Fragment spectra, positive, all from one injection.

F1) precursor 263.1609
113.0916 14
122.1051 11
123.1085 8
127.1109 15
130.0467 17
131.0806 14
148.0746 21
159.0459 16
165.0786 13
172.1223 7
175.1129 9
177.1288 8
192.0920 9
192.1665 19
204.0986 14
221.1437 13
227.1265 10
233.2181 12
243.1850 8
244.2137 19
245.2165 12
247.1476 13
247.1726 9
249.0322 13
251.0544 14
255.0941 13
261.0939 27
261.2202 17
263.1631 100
Best ion formula, uncertain: C14H24NaO3+. Another ion of the same compound would help confirm this. Observed at 5.0 min.

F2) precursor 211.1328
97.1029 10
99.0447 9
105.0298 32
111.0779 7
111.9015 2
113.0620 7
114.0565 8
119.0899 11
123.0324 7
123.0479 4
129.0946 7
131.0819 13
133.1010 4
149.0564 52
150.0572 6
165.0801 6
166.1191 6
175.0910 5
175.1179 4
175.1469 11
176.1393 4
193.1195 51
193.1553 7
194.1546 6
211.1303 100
Small ions: 97.1029 C7H13+. Observed at 5.0 min.

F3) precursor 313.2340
93.0680 9
97.0975 6
105.0328 6 C7H5O+
107.0843 11 C8H11+
109.1017 17 C8H13+
125.0896 9
139.1089 9
141.1277 20 C9H17O+ loss of C9H16O3
149.0579 46
149.0958 6 C10H13O+ loss of C8H20O3
149.1301 10
151.1137 14
166.1253 6
173.1151 38
177.1256 12
179.1449 10 C12H19O+ loss of C6H14O3
183.1398 8 C11H19O2+ loss of C7H14O2
185.0641 8
185.1139 44
186.1185 10
189.1108 11 C9H17O4+ loss of C9H16
193.1559 7
195.1028 6
195.1331 29
203.1313 6
211.1289 8
213.1475 18 C12H21O3+ loss of C6H12O
259.1983 15
275.1968 6
277.2136 100 C18H29O2+ loss of 2 H2O
278.2179 33
279.2306 8
293.2108 14
294.2172 12
295.2290 63 C18H31O3+ loss of H2O
296.2226 8
The ion is C18H33O4+. A better scan would help confirm this. Confidence 0.92. Observed at 5.0 min.

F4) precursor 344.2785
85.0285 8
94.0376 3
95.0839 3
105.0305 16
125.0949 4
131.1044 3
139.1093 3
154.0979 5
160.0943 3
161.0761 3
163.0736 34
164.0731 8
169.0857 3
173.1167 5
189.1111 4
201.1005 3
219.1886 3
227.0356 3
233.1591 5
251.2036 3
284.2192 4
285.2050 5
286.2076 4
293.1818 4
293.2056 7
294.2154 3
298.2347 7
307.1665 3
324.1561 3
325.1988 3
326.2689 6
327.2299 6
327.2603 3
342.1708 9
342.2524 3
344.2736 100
Precursor loses H2O to 326.2689, C3H9N to 285.2050. Observed at 5.0 min.

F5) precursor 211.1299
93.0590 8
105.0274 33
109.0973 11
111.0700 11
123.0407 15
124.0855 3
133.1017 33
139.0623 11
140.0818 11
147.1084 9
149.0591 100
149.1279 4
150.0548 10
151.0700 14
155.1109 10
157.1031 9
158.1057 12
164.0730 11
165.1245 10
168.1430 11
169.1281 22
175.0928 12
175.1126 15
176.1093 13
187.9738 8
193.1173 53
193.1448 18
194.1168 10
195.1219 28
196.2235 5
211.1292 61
Precursor loses CH2O2 to 165.1245. Observed at 5.0 min.

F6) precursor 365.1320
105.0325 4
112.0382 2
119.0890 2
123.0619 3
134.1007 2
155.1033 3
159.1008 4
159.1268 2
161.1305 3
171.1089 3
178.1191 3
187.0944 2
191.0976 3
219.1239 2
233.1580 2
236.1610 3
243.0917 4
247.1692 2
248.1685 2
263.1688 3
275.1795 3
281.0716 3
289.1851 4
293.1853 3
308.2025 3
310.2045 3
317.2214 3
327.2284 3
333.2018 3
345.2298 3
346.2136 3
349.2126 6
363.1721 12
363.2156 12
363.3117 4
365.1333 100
Best ion formula, uncertain: C20H22NaO5+. Another ion of the same compound would help confirm this. Observed at 5.1 min.

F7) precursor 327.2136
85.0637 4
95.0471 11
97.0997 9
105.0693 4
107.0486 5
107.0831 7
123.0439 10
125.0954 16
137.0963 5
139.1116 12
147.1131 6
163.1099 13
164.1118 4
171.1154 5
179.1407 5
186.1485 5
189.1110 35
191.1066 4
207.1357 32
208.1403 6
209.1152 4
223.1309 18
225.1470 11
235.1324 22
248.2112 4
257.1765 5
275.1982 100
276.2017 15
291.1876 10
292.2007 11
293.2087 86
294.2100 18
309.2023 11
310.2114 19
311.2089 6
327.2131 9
Likely formula C18H30O5 ([M+H]+, ion C18H31O5+). Observed at 5.1 min.

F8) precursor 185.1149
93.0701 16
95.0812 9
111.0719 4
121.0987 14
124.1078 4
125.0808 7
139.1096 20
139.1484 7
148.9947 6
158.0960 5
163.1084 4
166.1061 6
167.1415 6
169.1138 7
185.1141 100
Precursor loses CH2O2 to 139.1096, CH2O2 + H2O to 121.0987. Observed at 5.1 min.

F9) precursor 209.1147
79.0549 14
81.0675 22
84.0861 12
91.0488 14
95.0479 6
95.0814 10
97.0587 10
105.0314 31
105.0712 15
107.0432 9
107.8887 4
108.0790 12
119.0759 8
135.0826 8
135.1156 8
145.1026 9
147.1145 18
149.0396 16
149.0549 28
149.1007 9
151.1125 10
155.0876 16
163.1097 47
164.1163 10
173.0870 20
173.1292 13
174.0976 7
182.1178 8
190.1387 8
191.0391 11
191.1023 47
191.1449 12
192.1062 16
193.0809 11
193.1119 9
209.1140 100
Precursor loses CH2O2 to 163.1097, C2H2O3 to 135.1156. Observed at 5.1 min.

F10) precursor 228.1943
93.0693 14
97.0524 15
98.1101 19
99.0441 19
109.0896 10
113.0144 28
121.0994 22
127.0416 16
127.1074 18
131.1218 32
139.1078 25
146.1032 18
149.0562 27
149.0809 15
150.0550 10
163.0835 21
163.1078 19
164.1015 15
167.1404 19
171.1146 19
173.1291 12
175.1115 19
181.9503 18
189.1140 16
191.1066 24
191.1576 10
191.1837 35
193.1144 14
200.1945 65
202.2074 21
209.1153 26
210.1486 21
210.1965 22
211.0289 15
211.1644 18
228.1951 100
The ion is C13H26NO2+. A better scan would help confirm this. Much of the strong signal is not assigned to this ion. Observed at 5.1 min.

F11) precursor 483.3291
95.0838 4 C7H11+
97.0994 8
99.0794 6 C6H11O+
123.1139 5
125.0959 12 C8H13O+
161.1331 5 C12H17+
165.1263 4
171.1012 7 C9H15O3+
177.1250 5
179.1373 13
189.1091 100
190.1130 8
195.1373 15 C12H19O2+
213.1468 16 C12H21O3+
214.1528 3
277.2137 38 C18H29O2+
278.2215 5
279.2326 4 C18H31O2+
293.1660 4
293.2083 19 C18H29O3+ loss of C9H18O4
295.2251 32 C18H31O3+ loss of C9H16O4
296.2265 10
311.2194 4
365.2321 15 C21H33O5+ loss of C6H14O2
464.3512 3
481.2951 6
481.3350 6
481.4008 3
Best ion formula, uncertain: C27H47O7+. This spectrum alone may not be enough to confirm it. Confidence 0.56. Observed at 5.1 min.

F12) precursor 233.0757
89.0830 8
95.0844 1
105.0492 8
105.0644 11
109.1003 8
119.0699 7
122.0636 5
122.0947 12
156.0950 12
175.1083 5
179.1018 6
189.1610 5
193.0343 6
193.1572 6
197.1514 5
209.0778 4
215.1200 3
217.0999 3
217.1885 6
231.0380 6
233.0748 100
Small ions: 119.0699 C5H11O3+, 105.0644 C3H9N2O2+. Observed at 5.1 min.

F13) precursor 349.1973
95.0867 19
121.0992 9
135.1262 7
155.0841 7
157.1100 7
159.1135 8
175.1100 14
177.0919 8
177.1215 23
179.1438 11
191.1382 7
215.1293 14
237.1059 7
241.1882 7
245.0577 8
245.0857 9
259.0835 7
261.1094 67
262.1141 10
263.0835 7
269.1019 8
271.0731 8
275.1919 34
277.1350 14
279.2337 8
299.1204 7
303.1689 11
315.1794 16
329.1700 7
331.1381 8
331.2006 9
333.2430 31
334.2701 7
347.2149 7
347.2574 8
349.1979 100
Best ion formula, uncertain: C20H29O5+. A better scan would help confirm this. Observed at 5.2 min.

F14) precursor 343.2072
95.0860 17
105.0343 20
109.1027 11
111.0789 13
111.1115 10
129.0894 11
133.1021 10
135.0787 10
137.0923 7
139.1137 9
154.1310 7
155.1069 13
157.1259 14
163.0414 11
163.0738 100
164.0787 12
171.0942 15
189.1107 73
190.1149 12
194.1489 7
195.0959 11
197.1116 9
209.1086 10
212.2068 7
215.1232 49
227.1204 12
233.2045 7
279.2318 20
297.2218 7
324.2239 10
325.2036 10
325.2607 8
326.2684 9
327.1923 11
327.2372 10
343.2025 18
Small ions: 109.1027 C8H13+, 95.0860 C7H11+. Observed at 5.2 min.

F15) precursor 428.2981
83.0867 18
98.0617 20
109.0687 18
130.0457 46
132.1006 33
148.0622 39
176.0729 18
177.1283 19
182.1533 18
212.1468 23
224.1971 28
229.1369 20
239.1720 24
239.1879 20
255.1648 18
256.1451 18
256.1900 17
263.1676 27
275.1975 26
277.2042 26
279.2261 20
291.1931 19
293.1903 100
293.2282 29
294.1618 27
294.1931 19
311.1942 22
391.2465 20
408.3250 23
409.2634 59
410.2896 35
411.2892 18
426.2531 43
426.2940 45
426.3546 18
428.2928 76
Precursor loses H2O to 410.2896. Small ions: 98.0617 C5H8NO+, 83.0867 C6H11+. Observed at 5.2 min.

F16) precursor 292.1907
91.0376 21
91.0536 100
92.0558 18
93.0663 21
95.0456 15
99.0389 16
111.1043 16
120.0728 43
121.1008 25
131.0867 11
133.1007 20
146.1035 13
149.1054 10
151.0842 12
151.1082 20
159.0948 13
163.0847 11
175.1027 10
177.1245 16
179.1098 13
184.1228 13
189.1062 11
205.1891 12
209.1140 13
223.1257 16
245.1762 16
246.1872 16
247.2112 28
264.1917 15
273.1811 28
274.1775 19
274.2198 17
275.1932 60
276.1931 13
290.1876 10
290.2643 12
Best ion formula, uncertain: C17H26NO3+. Observed at 5.2 min.

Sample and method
Source: Homo sapiens
Mass spectrometer: maXis
Extract: 80% methanol
Method: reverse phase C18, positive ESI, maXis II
Material: skin swab
Treatment: decomposition of donor body outdoors
Clinical group: deceased
Data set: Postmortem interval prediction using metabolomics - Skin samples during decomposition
